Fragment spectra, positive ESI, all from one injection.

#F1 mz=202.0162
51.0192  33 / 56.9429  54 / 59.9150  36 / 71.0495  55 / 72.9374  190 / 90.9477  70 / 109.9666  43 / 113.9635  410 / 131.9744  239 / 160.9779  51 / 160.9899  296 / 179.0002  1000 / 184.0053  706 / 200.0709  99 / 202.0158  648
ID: Reads as iron adduct ion (FeC6H12NO3+). Observed at 65 s.

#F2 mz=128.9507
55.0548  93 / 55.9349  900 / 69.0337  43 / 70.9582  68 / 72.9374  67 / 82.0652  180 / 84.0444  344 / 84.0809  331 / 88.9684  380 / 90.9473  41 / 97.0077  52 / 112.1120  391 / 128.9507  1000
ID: Reads as inorganic or metal-containing ion. Observed at 59 s.

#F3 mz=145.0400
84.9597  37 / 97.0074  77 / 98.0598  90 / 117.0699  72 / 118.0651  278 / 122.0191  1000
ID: Formula: undetermined. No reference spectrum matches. Observed at 57 s.

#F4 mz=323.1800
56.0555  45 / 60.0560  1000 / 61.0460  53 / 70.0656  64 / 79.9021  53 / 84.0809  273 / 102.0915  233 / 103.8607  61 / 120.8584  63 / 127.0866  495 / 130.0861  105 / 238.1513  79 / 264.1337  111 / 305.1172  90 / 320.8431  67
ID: Small ions: 130.0861 C6H12NO2+, 127.0866 C6H11N2O+, 102.0915 C5H12NO+, 84.0809 C5H10N+, 70.0656 C4H8N+. Often a marker: 84.0809 (lysine or pipecolate immonium); isomers are possible. Formula: undetermined. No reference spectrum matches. Observed at 39 s.

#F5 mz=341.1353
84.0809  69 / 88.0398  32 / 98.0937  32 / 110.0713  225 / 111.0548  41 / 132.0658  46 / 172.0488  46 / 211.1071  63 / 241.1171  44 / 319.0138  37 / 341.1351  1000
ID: Small ions: 132.0658 C5H10NO3+, 111.0548 C5H7N2O+, 110.0713 C5H8N3+, 88.0398 C3H6NO2+, 84.0809 C5H10N+. Often a marker: 110.0713 (histidine immonium), 84.0809 (lysine or pipecolate immonium); isomers are possible. Ranked ion formulas (unconfirmed): C16H17N6O3+ (84% of fragment height). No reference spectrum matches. Observed at 40 s.

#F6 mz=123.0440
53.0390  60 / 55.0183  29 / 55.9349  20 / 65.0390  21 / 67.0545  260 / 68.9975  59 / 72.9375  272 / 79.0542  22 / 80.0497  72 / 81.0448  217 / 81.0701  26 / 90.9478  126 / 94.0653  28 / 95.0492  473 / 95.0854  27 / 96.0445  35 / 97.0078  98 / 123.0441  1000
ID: C7H7O2+; most likely C7H6O2 as [M+H]+. No structure assigned. Observed at 41 s.
Structure candidates, most likely first: 7% 3-Hydroxybenzaldehyde, O=Cc1cccc(O)c1 as [M+H]+; 5% 2-Hydroxybenzaldehyde, O=Cc1ccccc1O as [M+H]+; 4% 4-hydroxybenzaldehyde, O=Cc1ccc(O)cc1 as [M+H]+; 3% 3,5-Dihydroxybenzyl alcohol, OCc1cc(O)cc(O)c1 as [M+H-H2O]+; 81% not listed
Assigned peaks: 123.0441 precursor; 95.0492 C6H7O+; 79.0542 C6H7+; 68.9975 C3HO2+; 67.0545 C5H7+; 65.0390 C5H5+; 55.0183 C3H3O+; 53.0390 C4H5+

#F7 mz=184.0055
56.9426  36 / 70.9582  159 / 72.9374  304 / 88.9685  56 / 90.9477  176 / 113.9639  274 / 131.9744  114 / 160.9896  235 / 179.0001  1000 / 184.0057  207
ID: Reads as inorganic or metal-containing ion. Observed at 66 s.

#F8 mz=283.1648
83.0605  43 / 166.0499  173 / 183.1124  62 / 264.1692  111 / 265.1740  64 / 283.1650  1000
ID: Ion formula probably C14H23N2O4+. This ion alone may not settle the call. Observed at 62 s.
Assigned peaks: 283.1650 precursor; 183.1124 C9H15N2O2+; 166.0499 C8H8NO3+; 83.0605 C4H7N2+

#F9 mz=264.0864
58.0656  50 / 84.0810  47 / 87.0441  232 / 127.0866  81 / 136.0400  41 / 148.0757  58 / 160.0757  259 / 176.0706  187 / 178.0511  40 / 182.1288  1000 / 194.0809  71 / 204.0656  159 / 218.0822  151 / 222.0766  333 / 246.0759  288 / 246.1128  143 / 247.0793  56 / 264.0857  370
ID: Ion formula probably C13H14NO5+. This ion alone may not settle the call. Observed at 40 s.
Assigned peaks: 264.0857 precursor; 246.0759 C13H12NO4+; 222.0766 C11H12NO4+; 204.0656 C11H10NO3+; 194.0809 C10H12NO3+; 176.0706 C10H10NO2+; 160.0757 C10H10NO+; 148.0757 C9H10NO+; 136.0400 C7H6NO2+; 87.0441 C4H7O2+; 84.0810 C5H10N+; 58.0656 C3H8N+

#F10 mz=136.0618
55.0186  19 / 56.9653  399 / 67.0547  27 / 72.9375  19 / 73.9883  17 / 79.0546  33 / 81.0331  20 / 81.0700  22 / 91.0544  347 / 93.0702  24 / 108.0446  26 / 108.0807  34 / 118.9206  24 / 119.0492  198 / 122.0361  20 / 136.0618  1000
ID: Ion formula probably C5H6N5+. Observed at 53 s.

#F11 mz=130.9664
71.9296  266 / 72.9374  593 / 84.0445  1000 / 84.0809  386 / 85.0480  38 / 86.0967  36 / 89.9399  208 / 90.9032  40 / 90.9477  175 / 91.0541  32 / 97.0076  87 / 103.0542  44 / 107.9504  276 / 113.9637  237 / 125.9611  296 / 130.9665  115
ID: Reads as inorganic or metal-containing ion. Observed at 51 s.

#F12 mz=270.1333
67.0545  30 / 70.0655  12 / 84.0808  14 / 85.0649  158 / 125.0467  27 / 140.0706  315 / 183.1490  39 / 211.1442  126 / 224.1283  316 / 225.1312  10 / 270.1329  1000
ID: Ion formula probably C13H20NO5+. This scan alone may not settle the call. Observed at 40 s.
Assigned peaks: 270.1329 precursor; 224.1283 C12H18NO3+; 140.0706 C7H10NO2+; 85.0649 C5H9O+; 84.0808 C5H10N+; 67.0545 C5H7+

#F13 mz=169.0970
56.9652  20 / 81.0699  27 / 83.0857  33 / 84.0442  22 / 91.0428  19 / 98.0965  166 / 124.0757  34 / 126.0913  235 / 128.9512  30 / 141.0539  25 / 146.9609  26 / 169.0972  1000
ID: Tentatively Hexamethylene diisocyanate, O=C=NCCCCCCN=C=O (C8H12N2O2, [M+H]+). Observed at 54 s.
Structure candidates for C8H12N2O2 [M+H]+, most likely first: 56% Hexamethylene diisocyanate, O=C=NCCCCCCN=C=O; 6% 1,3-diazaspiro[4.5]decane-2,4-dione, O=C1NC(=O)C2(CCCCC2)N1; 3% 5,5-diethylpyrimidine-2,4-dione, CCC1(CC)C=NC(=O)NC1=O; 35% not listed
Assigned peaks: 169.0972 precursor; 126.0913 C7H12NO+; 124.0757 C7H10NO+; 98.0965 C6H12N+; 84.0442 C4H6NO+; 83.0857 C6H11+; 81.0699 C6H9+

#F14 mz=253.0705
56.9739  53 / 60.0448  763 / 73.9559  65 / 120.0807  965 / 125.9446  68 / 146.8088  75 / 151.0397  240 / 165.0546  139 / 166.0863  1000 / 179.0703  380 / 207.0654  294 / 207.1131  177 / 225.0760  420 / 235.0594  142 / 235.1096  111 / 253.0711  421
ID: Losses from the precursor: H2O to 235.0594, CO to 225.0760, CH2O2 to 207.0654, C2H2O3 to 179.0703. Small ions: 60.0448 C2H6NO+. Formula: undetermined. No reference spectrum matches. Observed at 47 s.

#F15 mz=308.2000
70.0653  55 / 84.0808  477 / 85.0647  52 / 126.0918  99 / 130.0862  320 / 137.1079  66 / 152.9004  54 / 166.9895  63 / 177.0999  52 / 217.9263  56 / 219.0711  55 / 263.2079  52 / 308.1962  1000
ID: Small ions: 130.0862 C6H12NO2+, 126.0918 C7H12NO+, 85.0647 C5H9O+, 84.0808 C5H10N+, 70.0653 C4H8N+. Often a marker: 84.0808 (lysine or pipecolate immonium); isomers are possible. Formula: undetermined. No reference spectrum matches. Observed at 41 s.

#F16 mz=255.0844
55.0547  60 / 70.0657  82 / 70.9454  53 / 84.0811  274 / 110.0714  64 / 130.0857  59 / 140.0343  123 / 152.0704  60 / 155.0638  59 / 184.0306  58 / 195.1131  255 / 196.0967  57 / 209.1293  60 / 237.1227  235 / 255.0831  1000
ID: Small ions: 152.0704 C8H10NO2+, 110.0714 C5H8N3+, 84.0811 C5H10N+, 70.0657 C4H8N+, 55.0547 C4H7+. Often a marker: 110.0714 (histidine immonium), 84.0811 (lysine or pipecolate immonium), 70.0657 (proline immonium); isomers are possible. Formula: undetermined. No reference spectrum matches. Observed at 43 s.

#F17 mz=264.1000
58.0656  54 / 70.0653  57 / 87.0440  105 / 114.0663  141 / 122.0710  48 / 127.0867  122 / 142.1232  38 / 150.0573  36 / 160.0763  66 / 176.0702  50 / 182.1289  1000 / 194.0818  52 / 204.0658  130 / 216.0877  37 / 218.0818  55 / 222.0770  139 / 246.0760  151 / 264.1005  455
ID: Small ions: 127.0867 C6H11N2O+, 114.0663 C4H8N3O+, 87.0440 C4H7O2+, 70.0653 C4H8N+, 58.0656 C3H8N+. Formula: undetermined. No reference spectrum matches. Observed at 39 s.

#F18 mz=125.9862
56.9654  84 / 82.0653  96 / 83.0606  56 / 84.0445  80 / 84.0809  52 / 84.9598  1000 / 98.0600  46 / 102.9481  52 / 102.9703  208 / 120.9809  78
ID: Reads as calcium adduct ion (CaC3H4NO2+). Observed at 54 s.

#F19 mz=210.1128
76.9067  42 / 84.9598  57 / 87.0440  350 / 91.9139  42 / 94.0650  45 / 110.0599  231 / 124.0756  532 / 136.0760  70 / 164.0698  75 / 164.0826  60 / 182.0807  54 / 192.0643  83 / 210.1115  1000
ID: C11H16NO3+; most likely C11H15NO3 as [M+H]+. No structure assigned. Observed at 42 s.
Assigned peaks: 210.1115 precursor; 182.0807 C9H12NO3+; 164.0826 C10H12O2+•; 164.0698 C9H10NO2+; 136.0760 C8H10NO+; 124.0756 C7H10NO+; 110.0599 C6H8NO+; 94.0650 C6H8N+; 87.0440 C4H7O2+

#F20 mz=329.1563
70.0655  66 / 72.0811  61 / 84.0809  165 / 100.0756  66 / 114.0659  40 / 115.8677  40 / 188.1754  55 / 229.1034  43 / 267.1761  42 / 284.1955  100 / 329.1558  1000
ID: Small ions: 114.0659 C4H8N3O+, 100.0756 C5H10NO+, 84.0809 C5H10N+, 72.0811 C4H10N+, 70.0655 C4H8N+. Often a marker: 84.0809 (lysine or pipecolate immonium), 70.0655 (proline immonium); isomers are possible. Formula: undetermined. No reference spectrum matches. Observed at 42 s.

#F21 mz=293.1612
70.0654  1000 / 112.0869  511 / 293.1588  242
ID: Ion formula probably C14H21N4O3+. Observed at 52 s.
Assigned peaks: 293.1588 precursor; 112.0869 C5H10N3+; 70.0654 C4H8N+

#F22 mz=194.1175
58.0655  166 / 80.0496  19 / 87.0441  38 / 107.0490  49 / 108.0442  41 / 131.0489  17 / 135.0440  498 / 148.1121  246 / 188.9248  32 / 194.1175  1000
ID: Tentatively (4-carboxyphenyl)methyl-trimethylazanium, C[N+](C)(C)Cc1ccc(C(=O)O)cc1 (C11H16NO2, [M]+). Observed at 39 s.
Structure candidates for C11H16NO2 [M]+, most likely first: 54% (4-carboxyphenyl)methyl-trimethylazanium, C[N+](C)(C)Cc1ccc(C(=O)O)cc1; 6% (3-carboxyphenyl)methyl-trimethylazanium, C[N+](C)(C)Cc1cccc(C(=O)O)c1; 40% not listed
Assigned peaks: 194.1175 precursor; 148.1121 C10H14N+; 135.0440 C8H7O2+; 108.0442 C6H6NO+; 107.0490 C7H7O+; 87.0441 C4H7O2+; 58.0655 C3H8N+

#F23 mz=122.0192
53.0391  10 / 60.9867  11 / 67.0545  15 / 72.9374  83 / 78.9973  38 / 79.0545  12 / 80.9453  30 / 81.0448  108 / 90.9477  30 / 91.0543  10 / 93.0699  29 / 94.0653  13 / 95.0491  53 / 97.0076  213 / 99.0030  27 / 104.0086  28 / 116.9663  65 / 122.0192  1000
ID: Losses from the precursor: H2O to 104.0086. Formula: undetermined. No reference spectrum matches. Observed at 48 s.

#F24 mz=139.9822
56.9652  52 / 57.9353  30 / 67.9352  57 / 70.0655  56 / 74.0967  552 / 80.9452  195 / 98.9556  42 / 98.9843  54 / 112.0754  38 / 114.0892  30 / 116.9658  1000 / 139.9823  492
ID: Reads as inorganic or metal-containing ion. Observed at 59 s.

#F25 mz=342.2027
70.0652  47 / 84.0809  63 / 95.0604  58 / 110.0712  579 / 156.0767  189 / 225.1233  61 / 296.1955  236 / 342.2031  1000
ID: C16H28N3O5+; most likely C16H27N3O5 as [M+H]+. No structure assigned. Observed at 41 s.
Structure candidates for C16H27N3O5 [M+H]+, most likely first: 16% O=C(CC(O)CCCCCCCO)NC(Cc1cnc[nH]1)C(=O)O (in silico); 84% not listed
Assigned peaks: 342.2031 precursor; 225.1233 C11H17N2O3+; 156.0767 C6H10N3O2+; 110.0712 C5H8N3+; 95.0604 C5H7N2+; 84.0809 C5H10N+; 70.0652 C4H8N+

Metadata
Species: Mus musculus
MS platform: Q Exactive
Study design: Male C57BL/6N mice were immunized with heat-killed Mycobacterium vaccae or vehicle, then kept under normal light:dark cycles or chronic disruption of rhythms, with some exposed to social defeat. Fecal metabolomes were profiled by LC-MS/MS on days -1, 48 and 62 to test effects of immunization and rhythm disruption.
Sample: time: day -1; latitude and longitude as deposited: 40.10 N, 107.25 W; setting: normal light:dark cycle; material: feces; strain: C57BL/6N; method: C18 reverse phase, positive mode, Q Exactive; social defeat: SD; treatment: vehicle (borate-buffered saline)
Title: ONR Primary - Stool
Keywords: GNPS, stool, sleep, metabolomics
